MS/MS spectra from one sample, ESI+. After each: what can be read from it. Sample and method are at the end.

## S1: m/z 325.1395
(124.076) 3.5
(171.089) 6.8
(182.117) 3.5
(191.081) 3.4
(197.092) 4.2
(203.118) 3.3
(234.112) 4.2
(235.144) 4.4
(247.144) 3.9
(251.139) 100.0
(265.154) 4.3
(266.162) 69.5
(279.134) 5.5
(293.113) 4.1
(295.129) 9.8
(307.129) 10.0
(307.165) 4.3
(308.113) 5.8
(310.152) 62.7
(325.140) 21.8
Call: Ion formula probably C15H21N2O6+. RT 187 s.

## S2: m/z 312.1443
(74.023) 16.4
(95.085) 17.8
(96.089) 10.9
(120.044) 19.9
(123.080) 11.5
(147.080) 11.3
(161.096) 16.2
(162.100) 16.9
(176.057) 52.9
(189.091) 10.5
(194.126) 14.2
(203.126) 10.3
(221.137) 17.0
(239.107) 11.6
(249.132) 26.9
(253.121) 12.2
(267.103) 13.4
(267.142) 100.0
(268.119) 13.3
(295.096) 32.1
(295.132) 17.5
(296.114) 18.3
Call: Ion C15H22NO6+, likely [M+H]+ of C15H21NO6; structure open. RT 185 s.

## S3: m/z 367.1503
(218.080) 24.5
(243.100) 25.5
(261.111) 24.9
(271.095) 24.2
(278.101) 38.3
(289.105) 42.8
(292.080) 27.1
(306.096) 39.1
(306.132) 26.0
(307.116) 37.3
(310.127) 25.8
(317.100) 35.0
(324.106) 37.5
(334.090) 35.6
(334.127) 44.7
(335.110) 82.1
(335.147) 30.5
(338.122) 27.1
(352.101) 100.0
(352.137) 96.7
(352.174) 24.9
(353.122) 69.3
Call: Composition C17H23N2O7+; not identified further. This scan alone may not settle the call. RT 185 s.

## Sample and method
Acquired on: Orbitrap Fusion Lumos
Preparation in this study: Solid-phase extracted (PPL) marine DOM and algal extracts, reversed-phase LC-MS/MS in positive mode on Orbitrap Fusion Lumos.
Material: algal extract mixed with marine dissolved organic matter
Method: positive mode, MS2, Orbitrap Fusion Lumos
Study: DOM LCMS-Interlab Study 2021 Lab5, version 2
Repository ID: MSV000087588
